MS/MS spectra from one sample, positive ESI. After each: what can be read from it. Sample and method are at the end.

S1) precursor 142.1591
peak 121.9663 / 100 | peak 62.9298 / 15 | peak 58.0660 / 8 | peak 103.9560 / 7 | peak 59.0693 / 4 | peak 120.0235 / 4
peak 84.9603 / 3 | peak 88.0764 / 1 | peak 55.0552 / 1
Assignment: Ion formula C9H20N+; adduct and structure open. A better scan would help confirm this. Much of the strong signal is not assigned to this ion. Elutes at 38.1 min.

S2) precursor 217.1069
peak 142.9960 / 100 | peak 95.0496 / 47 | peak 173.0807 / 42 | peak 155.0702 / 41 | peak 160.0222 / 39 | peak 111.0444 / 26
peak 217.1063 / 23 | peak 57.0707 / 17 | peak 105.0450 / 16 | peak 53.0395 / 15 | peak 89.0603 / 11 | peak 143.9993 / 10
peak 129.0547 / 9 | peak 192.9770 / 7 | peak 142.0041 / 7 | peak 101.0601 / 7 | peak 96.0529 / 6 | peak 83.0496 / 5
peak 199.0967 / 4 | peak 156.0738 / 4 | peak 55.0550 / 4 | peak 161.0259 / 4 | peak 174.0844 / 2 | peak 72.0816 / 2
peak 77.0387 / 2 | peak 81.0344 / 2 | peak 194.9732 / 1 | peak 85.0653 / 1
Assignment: Ion formula probably C10H17O5+. (p = 0.52). Elutes at 40.0 min.
Peak formulas, by exact mass: 53.0395 C4H5+; 55.0550 C4H7+; 57.0707 C4H9+; 83.0496 C5H7O+; 89.0603 C4H9O2+; 95.0496 C6H7O+; 101.0601 C5H9O2+; 111.0444 C6H7O2+; 129.0547 C6H9O3+; 155.0702 C8H11O3+; 173.0807 C8H13O4+; 199.0967 C10H15O4+; 217.1063 precursor

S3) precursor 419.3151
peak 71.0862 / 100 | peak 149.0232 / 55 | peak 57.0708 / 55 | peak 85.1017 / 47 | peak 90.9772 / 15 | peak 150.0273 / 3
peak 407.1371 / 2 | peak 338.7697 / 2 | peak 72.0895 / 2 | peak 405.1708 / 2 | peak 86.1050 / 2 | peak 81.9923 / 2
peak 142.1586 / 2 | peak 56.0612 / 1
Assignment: Ion formula probably C26H43O4+. The call may need more than this one scan. (p = 0.78). Elutes at 37.5 min.
Peak formulas, by exact mass: 57.0708 C4H9+; 71.0862 C5H11+; 85.1017 C6H13+; 149.0232 C8H5O3+

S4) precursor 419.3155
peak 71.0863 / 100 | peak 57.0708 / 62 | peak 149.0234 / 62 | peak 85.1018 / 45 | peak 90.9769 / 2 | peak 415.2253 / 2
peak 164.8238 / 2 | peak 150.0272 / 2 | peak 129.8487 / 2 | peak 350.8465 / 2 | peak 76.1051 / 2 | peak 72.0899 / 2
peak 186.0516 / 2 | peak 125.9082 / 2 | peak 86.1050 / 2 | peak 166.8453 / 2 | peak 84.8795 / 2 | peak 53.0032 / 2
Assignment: Ion formula probably C26H43O4+. The call may need more than this one scan. (p = 0.62). Elutes at 38.3 min.
Peak formulas, by exact mass: 57.0708 C4H9+; 71.0863 C5H11+; 85.1018 C6H13+; 149.0234 C8H5O3+

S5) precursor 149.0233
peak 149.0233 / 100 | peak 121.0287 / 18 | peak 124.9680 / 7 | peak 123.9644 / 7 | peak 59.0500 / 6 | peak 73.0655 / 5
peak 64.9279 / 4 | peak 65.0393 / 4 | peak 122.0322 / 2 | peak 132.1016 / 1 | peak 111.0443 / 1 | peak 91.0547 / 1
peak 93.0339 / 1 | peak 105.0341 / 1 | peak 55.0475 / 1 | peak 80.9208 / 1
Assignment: Ion formula C8H5O3+; adduct and structure open. Elutes at 37.4 min.

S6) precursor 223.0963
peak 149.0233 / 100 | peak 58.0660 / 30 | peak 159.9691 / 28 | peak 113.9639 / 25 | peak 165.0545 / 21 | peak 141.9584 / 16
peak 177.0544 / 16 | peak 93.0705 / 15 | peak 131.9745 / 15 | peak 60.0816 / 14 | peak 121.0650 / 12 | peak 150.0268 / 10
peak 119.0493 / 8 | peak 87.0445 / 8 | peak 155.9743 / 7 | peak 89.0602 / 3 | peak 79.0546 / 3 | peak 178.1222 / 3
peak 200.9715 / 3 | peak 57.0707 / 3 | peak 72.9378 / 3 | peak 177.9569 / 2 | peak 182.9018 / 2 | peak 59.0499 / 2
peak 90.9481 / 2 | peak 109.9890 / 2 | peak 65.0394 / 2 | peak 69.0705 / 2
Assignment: [M+H]+ of C12H14O4, probably Diethyl phthalate, CCOC(=O)c1ccccc1C(=O)OCC. Class: Benzene and substituted derivatives. (p = 0.78). Elutes at 39.9 min.
Candidates for C12H14O4 [M+H]+, with the chance of each: Diethyl phthalate, CCOC(=O)c1ccccc1C(=O)OCC: 0.78; something else: 0.22
Peak formulas, by exact mass: 87.0445 C4H7O2+; 93.0705 C7H9+; 119.0493 C8H7O+; 121.0650 C8H9O+; 149.0233 C8H5O3+; 165.0545 C9H9O3+; 177.0544 C10H9O3+

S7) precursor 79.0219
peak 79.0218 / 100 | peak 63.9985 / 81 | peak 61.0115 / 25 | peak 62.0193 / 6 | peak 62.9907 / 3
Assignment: Ion formula probably C2H7OS+. (p = 0.90). Elutes at 40.0 min.
Candidates for C2H6OS [M+H]+, with the chance of each: Dimethyl sulfoxide, C[S+](C)[O-]: 0.20; 2-Mercaptoethanol, OCCS: 0.04; something else: 0.76
Peak formulas, by exact mass: 61.0115 C2H5S+; 79.0218 precursor

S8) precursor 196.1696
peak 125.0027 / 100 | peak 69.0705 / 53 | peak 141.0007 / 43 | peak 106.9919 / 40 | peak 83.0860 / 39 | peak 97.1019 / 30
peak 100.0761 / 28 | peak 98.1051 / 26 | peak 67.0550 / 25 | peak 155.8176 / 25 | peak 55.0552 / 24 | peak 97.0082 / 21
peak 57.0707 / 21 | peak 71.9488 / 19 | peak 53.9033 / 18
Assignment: Ion formula C12H22NO+; adduct and structure open. A better scan would help confirm this. Much of the strong signal is not assigned to this ion. Elutes at 39.0 min.

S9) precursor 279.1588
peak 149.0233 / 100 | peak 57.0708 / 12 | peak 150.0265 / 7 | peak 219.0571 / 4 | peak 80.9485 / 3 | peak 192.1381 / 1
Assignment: [M+H]+ of C16H22O4; a weak lead is Dibutyl phthalate, CCCCOC(=O)c1ccccc1C(=O)OCCCC or something close to it. A better scan would help confirm this. (p = 0.63). Elutes at 38.5 min.
Candidates for C16H22O4 [M+H]+, with the chance of each: Dibutyl phthalate, CCCCOC(=O)c1ccccc1C(=O)OCCCC: 0.63; Diisobutyl phthalate, CC(C)COC(=O)c1ccccc1C(=O)OCC(C)C: 0.07; something else: 0.30
Peak formulas, by exact mass: 57.0708 C4H9+; 149.0233 C8H5O3+

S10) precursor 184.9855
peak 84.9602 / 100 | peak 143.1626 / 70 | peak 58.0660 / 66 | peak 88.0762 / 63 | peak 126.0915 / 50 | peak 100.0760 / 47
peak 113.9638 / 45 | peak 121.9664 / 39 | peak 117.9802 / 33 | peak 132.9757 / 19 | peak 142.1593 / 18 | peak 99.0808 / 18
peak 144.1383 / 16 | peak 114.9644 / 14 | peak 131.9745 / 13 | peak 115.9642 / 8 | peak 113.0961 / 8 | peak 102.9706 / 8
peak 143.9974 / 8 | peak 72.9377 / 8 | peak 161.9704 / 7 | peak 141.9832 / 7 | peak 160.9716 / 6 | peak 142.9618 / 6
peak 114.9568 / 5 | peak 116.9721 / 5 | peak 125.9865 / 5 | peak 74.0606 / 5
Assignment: No formula scored well. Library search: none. Elutes at 36.8 min.

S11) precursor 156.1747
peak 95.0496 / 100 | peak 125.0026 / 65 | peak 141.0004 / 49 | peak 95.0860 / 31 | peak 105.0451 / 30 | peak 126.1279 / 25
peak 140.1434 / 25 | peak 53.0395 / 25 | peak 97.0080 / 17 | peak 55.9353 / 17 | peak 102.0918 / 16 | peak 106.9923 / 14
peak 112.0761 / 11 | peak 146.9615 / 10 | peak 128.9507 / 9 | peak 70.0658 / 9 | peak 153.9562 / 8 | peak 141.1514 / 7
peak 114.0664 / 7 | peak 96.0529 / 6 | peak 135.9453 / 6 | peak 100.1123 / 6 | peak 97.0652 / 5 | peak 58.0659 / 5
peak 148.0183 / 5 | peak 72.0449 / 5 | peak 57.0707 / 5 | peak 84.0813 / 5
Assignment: Ion formula probably C10H22N+. Much of the strong signal is not assigned to this ion. Elutes at 39.2 min.

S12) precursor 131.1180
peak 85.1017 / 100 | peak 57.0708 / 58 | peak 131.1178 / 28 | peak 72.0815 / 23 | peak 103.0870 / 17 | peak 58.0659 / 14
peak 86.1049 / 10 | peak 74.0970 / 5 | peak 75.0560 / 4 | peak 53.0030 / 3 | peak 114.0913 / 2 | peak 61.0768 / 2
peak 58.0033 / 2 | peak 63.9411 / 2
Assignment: C6H15N2O+; most likely C6H14N2O as [M+H]+. No structure assigned. (p = 0.93). Elutes at 37.8 min.
Candidates for C6H14N2O [M+H]+, with the chance of each: N-butyl-N-ethylnitrous amide, CCCCN(CC)N=O: 0.31; something else: 0.69
Peak formulas, by exact mass: 57.0708 C4H9+; 58.0659 C3H8N+; 72.0815 C4H10N+; 74.0970 C4H12N+; 75.0560 C2H7N2O+; 103.0870 C4H11N2O+; 131.1178 precursor

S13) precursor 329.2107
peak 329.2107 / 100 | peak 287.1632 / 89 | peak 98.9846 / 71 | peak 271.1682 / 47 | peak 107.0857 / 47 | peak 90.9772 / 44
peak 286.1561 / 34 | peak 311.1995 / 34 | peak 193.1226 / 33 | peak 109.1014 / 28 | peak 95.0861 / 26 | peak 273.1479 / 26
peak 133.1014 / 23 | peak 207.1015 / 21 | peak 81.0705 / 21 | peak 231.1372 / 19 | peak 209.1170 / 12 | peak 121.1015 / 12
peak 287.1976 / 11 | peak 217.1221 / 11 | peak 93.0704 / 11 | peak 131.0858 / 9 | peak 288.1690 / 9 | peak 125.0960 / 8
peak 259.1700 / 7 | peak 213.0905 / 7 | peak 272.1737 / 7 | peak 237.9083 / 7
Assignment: C21H29O3+; most likely C21H28O3 as [M+H]+. No structure assigned. Class: Benzopyrans. (p = 0.82). Elutes at 37.4 min.
Candidates for C21H28O3 [M+H]+, with the chance of each: CCCCCc1cc(O)c2c(c1)OC(C)(C)C1=C2C(=O)C(C)CC1: 0.08; CCCCCc1cc(O)c2c(c1)OC(C)(C)C1=C2CC(C)CC1=O: 0.08; something else: 0.84
Peak formulas, by exact mass: 81.0705 C6H9+; 93.0704 C7H9+; 95.0861 C7H11+; 107.0857 C8H11+; 109.1014 C8H13+; 121.1015 C9H13+; 125.0960 C8H13O+; 131.0858 C10H11+; 133.1014 C10H13+; 193.1226 C12H17O2+; 207.1015 C12H15O3+; 209.1170 C12H17O3+; 213.0905 C14H13O2+; 217.1221 C14H17O2+; 231.1372 C15H19O2+; 259.1700 C17H23O2+; 273.1479 C17H21O3+; 286.1561 C18H22O3+•; 329.2107 precursor

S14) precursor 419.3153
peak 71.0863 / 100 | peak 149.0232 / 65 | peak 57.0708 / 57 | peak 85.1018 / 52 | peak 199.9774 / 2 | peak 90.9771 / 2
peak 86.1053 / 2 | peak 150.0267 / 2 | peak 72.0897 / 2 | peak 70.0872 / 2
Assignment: C26H43O4+; most likely C26H42O4 as [M+H]+. No structure assigned. Class: Benzene and substituted derivatives. (p = 0.98). Elutes at 39.8 min.
Candidates for C26H42O4 [M+H]+, with the chance of each: Diisononyl phthalate, CC(C)CCCCCCOC(=O)c1ccccc1C(=O)OCCCCCCC(C)C: 0.30; Bis(3,5,5-trimethylhexyl) phthalate, CC(CCOC(=O)c1ccccc1C(=O)OCCC(C)CC(C)(C)C)CC(C)(C)C: 0.05; bis(2,4-dimethylheptyl) benzene-1,2-dicarboxylate, CCCC(C)CC(C)COC(=O)c1ccccc1C(=O)OCC(C)CC(C)CCC: 0.03; something else: 0.62
Peak formulas, by exact mass: 57.0708 C4H9+; 71.0863 C5H11+; 85.1018 C6H13+; 149.0232 C8H5O3+

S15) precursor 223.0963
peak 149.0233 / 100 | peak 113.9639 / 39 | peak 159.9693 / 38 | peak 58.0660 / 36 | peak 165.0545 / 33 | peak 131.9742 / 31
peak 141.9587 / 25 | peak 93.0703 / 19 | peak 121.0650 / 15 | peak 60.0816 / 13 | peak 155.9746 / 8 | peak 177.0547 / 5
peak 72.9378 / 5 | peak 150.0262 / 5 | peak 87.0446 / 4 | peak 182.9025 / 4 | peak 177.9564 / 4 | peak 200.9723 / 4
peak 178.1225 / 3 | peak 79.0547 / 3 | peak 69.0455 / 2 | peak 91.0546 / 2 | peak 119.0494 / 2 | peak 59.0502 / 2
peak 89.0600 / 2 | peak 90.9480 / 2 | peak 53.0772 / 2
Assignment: C12H15O4+; most likely C12H14O4 as [M+H]+. No structure assigned. Much of the strong signal is not assigned to this ion. Elutes at 39.5 min.

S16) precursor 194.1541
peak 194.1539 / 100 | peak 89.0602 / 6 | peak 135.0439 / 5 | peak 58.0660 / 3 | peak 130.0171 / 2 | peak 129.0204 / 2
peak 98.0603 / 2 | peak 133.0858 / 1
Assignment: Ion formula probably C12H20NO+. The call may need more than this one scan. Elutes at 40.2 min.

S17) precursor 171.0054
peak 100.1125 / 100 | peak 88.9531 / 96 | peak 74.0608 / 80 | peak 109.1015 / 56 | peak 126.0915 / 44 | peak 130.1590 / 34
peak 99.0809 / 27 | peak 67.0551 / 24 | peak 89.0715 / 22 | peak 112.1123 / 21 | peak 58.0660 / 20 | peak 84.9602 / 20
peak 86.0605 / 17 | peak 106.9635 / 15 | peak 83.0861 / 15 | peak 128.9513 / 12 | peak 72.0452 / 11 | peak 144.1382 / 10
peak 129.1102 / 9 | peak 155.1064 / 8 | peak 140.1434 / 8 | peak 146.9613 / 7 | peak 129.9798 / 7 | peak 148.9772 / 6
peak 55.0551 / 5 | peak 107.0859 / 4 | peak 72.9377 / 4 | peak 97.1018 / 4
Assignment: Ion formula probably C8H4NaO3+. This ion alone may not settle the call. Much of the strong signal is not assigned to this ion. Elutes at 37.0 min.

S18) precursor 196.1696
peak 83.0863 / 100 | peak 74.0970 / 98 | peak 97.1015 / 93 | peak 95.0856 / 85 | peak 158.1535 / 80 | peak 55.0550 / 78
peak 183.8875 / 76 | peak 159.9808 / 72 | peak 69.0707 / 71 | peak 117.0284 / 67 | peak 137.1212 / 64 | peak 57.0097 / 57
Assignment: Ion formula probably C12H22NO+. (p = 0.88). Elutes at 36.8 min.
Peak formulas, by exact mass: 55.0550 C4H7+; 69.0707 C5H9+; 74.0970 C4H12N+; 83.0863 C6H11+; 95.0856 C7H11+; 97.1015 C7H13+; 158.1535 C9H20NO+

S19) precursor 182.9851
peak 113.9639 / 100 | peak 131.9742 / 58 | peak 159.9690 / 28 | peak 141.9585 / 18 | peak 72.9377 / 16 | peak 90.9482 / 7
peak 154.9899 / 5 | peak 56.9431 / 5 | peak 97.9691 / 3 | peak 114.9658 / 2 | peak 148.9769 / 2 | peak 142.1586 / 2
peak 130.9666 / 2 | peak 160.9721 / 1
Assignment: Likely inorganic or metal-containing ion. (p = 0.80). Elutes at 39.6 min.

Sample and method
Organism listed for the study: Water
This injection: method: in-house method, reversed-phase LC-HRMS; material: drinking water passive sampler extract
